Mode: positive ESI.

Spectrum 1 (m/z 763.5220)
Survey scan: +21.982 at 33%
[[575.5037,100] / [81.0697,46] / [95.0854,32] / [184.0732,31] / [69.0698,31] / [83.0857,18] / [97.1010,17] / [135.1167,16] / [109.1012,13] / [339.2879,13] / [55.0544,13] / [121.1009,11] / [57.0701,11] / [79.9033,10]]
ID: Low-mass fragments fit 135.1167 C10H15+, 121.1009 C9H13+, 109.1012 C8H13+, 97.1010 C7H13+, 95.0854 C7H11+, 83.0857 C6H11+, 81.0697 C6H9+, 69.0698 C5H9+, 57.0701 C4H9+, 55.0544 C4H7+. Elutes at 646 s.

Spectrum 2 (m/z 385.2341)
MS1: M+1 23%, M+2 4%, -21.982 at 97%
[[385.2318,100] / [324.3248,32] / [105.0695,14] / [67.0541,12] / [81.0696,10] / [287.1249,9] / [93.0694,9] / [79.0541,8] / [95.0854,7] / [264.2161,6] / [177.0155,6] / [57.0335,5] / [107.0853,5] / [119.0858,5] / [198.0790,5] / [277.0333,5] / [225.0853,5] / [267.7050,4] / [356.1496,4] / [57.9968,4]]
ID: Low-mass fragments fit 119.0858 C9H11+, 107.0853 C8H11+, 105.0695 C8H9+, 95.0854 C7H11+, 93.0694 C7H9+, 81.0696 C6H9+, 79.0541 C6H7+, 67.0541 C5H7+, 57.0335 C3H5O+. Elutes at 647 s.

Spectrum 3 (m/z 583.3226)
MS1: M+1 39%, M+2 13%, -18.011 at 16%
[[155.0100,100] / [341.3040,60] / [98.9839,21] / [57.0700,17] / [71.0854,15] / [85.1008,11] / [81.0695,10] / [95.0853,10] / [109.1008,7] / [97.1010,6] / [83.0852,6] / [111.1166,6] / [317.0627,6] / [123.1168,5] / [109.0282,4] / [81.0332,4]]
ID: Probably LPI 18:0, C27H53O12P, as [M+H-H2O]+. Elutes at 663 s.
Peak assignments: 57.0700 C4H9+ | 71.0854 C5H11+ | 81.0332 C5H5O+ | 81.0695 C6H9+ | 83.0852 C6H11+ | 85.1008 C6H13+ | 95.0853 C7H11+ | 97.1010 C7H13+ | 98.9839 H4O4P+ | 109.0282 C6H5O2+ | 109.1008 C8H13+ | 111.1166 C8H15+ | 123.1168 C9H15+ | 155.0100 C3H8O5P+ | 317.0627 C9H18O10P+ | 341.3040 C21H41O3+

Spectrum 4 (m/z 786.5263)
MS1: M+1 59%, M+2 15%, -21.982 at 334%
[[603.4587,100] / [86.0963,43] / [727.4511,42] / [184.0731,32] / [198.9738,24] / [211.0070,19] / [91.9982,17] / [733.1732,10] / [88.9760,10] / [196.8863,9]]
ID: Tentatively the lipid PS 34:0 (C40H78NO10P, [M+Na]+). This ion alone may not settle the call. Elutes at 641 s.
Peak assignments: 86.0963 C5H12N+ | 91.9982 CH2NO4+ | 727.4511 C37H69NaO10P+ (C3H9N lost)

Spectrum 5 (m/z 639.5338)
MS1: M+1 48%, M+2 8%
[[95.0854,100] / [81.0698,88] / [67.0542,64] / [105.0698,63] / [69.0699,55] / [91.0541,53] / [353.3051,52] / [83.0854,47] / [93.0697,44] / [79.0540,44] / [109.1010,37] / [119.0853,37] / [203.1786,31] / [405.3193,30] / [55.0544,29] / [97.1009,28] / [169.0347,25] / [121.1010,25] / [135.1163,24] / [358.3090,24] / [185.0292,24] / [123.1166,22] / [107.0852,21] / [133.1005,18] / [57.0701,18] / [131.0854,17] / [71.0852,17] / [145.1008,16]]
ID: Ion formula probably C42H71O4+. Elutes at 652 s.
Peak assignments: 55.0544 C4H7+ | 57.0701 C4H9+ | 67.0542 C5H7+ | 69.0699 C5H9+ | 71.0852 C5H11+ | 79.0540 C6H7+ | 81.0698 C6H9+ | 83.0854 C6H11+ | 91.0541 C7H7+ | 93.0697 C7H9+ | 95.0854 C7H11+ | 97.1009 C7H13+ | 105.0698 C8H9+ | 107.0852 C8H11+ | 109.1010 C8H13+ | 119.0853 C9H11+ | 121.1010 C9H13+ | 123.1166 C9H15+ | 131.0854 C10H11+ | 133.1005 C10H13+ | 135.1163 C10H15+ | 145.1008 C11H13+ | 203.1786 C15H23+ | 353.3051 C22H41O3+

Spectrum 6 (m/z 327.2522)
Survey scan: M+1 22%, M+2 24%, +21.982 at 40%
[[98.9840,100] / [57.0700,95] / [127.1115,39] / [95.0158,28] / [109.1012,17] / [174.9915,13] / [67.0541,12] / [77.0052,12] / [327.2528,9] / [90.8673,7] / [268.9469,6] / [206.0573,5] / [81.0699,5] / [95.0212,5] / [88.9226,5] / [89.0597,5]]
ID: Composition C19H35O4+; not identified further. May be an in-source fragment. Elutes at 641 s.
Peak assignments: 57.0700 C4H9+ | 67.0541 C5H7+ | 81.0699 C6H9+ | 109.1012 C8H13+ | 127.1115 C8H15O+ | 327.2528 C19H35O4+ precursor

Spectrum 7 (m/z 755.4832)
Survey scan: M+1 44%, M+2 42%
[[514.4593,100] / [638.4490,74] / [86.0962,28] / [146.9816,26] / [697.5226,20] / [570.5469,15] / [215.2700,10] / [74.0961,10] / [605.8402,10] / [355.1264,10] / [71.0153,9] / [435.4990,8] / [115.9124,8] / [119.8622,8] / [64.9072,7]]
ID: Low-mass fragments fit 86.0962 C5H12N+, 74.0961 C4H12N+. Commonly read as 86.0962 (leucine or isoleucine immonium), though other structures fit. Elutes at 646 s.

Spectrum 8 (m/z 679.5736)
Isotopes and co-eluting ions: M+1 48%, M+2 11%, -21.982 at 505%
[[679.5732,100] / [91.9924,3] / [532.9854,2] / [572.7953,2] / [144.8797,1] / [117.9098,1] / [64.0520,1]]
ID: Reads as inorganic or metal-containing ion. Elutes at 638 s.

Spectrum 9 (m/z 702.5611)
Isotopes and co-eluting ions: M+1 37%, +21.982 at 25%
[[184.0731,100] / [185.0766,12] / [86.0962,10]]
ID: [M+H]+ of SM 34:2;O2, C39H77N2O6P. What was isolated is the M+1 isotope of that ion. Elutes at 653 s.

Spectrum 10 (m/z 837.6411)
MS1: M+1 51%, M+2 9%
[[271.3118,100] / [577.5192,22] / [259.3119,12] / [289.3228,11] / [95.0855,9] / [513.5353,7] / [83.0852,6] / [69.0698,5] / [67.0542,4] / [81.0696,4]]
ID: Low-mass fragments fit 95.0855 C7H11+, 83.0852 C6H11+. Elutes at 655 s.

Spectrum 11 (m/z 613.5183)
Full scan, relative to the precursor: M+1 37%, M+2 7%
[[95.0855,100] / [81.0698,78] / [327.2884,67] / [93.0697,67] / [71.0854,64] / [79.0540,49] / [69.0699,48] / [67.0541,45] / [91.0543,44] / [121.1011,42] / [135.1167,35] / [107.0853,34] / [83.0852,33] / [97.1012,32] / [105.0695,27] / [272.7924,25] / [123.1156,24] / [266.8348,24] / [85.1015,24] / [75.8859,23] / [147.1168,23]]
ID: Ion formula probably C40H69O4+. Elutes at 644 s.
Peak assignments: 67.0541 C5H7+ | 69.0699 C5H9+ | 71.0854 C5H11+ | 79.0540 C6H7+ | 81.0698 C6H9+ | 83.0852 C6H11+ | 85.1015 C6H13+ | 91.0543 C7H7+ | 93.0697 C7H9+ | 95.0855 C7H11+ | 97.1012 C7H13+ | 105.0695 C8H9+ | 107.0853 C8H11+ | 121.1011 C9H13+ | 135.1167 C10H15+ | 147.1168 C11H15+ | 327.2884 C20H39O3+

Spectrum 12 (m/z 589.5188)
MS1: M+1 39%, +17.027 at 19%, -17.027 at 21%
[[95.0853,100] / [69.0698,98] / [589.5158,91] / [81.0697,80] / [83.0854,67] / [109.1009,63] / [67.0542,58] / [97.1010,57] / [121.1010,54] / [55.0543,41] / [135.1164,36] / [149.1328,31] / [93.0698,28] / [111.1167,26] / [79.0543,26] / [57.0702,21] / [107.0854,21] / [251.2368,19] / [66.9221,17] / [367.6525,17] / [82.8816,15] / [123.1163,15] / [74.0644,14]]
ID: C38H69O4+; most likely C38H70O5 as [M+H-H2O]+. No structure assigned. Elutes at 643 s.
Peak assignments: 55.0543 C4H7+ | 57.0702 C4H9+ | 67.0542 C5H7+ | 69.0698 C5H9+ | 79.0543 C6H7+ | 81.0697 C6H9+ | 83.0854 C6H11+ | 93.0698 C7H9+ | 95.0853 C7H11+ | 97.1010 C7H13+ | 107.0854 C8H11+ | 109.1009 C8H13+ | 111.1167 C8H15+ | 121.1010 C9H13+ | 123.1163 C9H15+ | 135.1164 C10H15+ | 149.1328 C11H17+ | 251.2368 C17H31O+ | 589.5158 C38H69O4+ precursor

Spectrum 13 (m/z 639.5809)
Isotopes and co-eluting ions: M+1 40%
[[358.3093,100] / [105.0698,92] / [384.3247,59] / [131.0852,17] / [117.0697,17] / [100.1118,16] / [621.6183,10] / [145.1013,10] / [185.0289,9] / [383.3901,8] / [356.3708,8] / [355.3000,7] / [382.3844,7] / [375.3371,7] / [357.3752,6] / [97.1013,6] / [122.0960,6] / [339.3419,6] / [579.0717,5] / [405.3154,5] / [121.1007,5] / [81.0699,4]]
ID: Tentative formulas, best first: C42H75N2O2+ 0.72. If C42H75N2O2+: main product ions: 384.3247 C26H42NO+, 375.3371 C24H43N2O+, 358.3093 C24H40NO+, 355.3000 C25H39O+, 145.1013 C11H13+, 131.0852 C10H11+, 122.0960 C8H12N+, 121.1007 C9H13+, 117.0697 C9H9+, 105.0698 C8H9+, 100.1118 C6H14N+, 97.1013 C7H13+, 81.0699 C6H9+. Elutes at 639 s.

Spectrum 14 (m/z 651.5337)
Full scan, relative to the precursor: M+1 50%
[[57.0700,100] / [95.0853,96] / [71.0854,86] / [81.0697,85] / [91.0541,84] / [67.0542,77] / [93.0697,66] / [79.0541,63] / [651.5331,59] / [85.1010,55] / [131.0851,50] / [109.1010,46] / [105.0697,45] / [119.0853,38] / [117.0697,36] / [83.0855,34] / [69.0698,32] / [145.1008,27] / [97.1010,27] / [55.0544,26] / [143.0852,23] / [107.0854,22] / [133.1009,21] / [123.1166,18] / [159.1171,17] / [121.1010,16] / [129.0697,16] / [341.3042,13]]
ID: Ion formula probably C43H71O4+. Elutes at 659 s.
Peak assignments: 55.0544 C4H7+ | 57.0700 C4H9+ | 67.0542 C5H7+ | 69.0698 C5H9+ | 71.0854 C5H11+ | 79.0541 C6H7+ | 81.0697 C6H9+ | 83.0855 C6H11+ | 85.1010 C6H13+ | 91.0541 C7H7+ | 93.0697 C7H9+ | 95.0853 C7H11+ | 97.1010 C7H13+ | 105.0697 C8H9+ | 107.0854 C8H11+ | 109.1010 C8H13+ | 117.0697 C9H9+ | 119.0853 C9H11+ | 121.1010 C9H13+ | 123.1166 C9H15+ | 129.0697 C10H9+ | 131.0851 C10H11+ | 133.1009 C10H13+ | 143.0852 C11H11+ | 145.1008 C11H13+ | 159.1171 C12H15+ | 341.3042 C21H41O3+ | 651.5331 C43H71O4+ precursor

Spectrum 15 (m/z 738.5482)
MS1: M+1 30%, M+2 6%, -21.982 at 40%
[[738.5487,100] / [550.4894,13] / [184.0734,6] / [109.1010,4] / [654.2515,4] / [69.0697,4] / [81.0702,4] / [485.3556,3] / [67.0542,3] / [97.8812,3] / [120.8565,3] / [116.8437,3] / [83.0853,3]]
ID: Low-mass fragments fit 109.1010 C8H13+, 83.0853 C6H11+, 81.0702 C6H9+, 69.0697 C5H9+, 67.0542 C5H7+. Elutes at 638 s.

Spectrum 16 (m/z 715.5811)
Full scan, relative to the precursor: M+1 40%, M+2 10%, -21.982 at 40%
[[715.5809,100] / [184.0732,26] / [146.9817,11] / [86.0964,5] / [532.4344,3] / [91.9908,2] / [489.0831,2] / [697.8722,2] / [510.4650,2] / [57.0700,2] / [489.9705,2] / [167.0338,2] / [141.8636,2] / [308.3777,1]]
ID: Low-mass fragments fit 86.0964 C5H12N+, 57.0700 C4H9+. Elutes at 672 s.

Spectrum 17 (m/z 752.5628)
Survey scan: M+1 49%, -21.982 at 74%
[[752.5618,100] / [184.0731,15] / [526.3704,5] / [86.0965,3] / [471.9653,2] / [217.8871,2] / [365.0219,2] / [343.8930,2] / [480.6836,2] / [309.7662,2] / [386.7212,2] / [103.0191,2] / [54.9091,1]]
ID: Low-mass fragments fit 86.0965 C5H12N+. Tentative formulas, best first: C41H79NNaO9+ 0.15. Elutes at 660 s.

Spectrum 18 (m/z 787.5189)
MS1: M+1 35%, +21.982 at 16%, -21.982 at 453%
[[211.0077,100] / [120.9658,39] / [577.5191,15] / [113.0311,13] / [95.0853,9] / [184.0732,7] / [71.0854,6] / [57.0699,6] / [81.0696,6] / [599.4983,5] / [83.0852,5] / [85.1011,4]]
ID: Low-mass fragments fit 95.0853 C7H11+, 81.0696 C6H9+, 71.0854 C5H11+, 57.0699 C4H9+. Elutes at 666 s.

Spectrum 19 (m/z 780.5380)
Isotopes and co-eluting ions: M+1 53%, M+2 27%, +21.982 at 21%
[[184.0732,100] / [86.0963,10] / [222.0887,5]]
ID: Ion formula probably C40H79NO11P+. This ion alone may not settle the call. Elutes at 649 s.
Peak assignments: 86.0963 C5H12N+ | 184.0732 C5H15NO4P+ | 222.0887 C8H17NO4P+

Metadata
Species: Homo sapiens
MS platform: Thermo Q Exactive Orbitrap
Run details: genotype: wild type; method: reversed phase C18, positive mode; material: lung cancer cells; treatment: 13C3 serine tracer; strain: A549; time: 24 hours
Title: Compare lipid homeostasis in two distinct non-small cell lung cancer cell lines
